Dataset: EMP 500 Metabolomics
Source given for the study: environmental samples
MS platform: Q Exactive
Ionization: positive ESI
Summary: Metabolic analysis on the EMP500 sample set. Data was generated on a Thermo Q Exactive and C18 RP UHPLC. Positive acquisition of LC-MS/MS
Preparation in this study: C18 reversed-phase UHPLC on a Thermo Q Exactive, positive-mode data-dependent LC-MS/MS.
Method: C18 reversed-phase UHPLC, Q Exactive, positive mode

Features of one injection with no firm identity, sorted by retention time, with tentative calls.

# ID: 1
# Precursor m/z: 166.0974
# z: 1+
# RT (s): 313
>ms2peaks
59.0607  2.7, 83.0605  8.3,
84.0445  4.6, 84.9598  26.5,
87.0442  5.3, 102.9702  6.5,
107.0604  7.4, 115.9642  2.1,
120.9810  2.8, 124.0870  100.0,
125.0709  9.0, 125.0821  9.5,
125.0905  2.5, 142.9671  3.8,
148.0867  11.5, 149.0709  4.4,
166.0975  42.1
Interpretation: Neutral losses: H2O to 148.0867, C2H2O to 124.0870. C8H12N3O+; most likely C8H11N3O as [M+H]+. No structure assigned.
Candidates for C8H11N3O [M+H]+, with the chance of each: N-(2,4-diaminophenyl)acetamide, CC(=O)Nc1ccc(N)cc1N (0.08) | CC(=O)Nc1cnc(C)nc1C (in silico) (0.05) | N-(2,5-dimethylpyrimidin-4-yl)acetamide, CC(=O)Nc1nc(C)ncc1C (in silico) (0.03) | none of these (0.84)

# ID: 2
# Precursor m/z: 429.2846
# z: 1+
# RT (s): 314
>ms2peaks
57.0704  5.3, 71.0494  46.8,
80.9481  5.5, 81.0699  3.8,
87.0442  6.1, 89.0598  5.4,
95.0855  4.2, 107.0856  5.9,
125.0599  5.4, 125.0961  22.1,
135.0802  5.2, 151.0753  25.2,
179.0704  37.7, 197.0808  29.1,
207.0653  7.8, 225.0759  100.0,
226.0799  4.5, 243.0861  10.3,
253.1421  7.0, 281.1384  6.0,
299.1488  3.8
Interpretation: C23H41O7+; most likely C23H40O7 as [M+H]+. No structure assigned.

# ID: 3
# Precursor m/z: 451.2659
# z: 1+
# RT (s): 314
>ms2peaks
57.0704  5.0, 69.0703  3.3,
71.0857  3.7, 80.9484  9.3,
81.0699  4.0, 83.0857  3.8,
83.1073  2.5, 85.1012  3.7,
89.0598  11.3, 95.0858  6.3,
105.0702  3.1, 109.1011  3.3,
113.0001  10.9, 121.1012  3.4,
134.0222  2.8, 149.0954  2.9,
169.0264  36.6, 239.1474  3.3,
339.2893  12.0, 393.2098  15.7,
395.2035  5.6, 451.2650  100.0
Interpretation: Neutral losses: C4H8 to 395.2035. C23H40NaO7+; most likely C23H40O7 as [M+Na]+. No structure assigned. This ion alone may not settle the call.
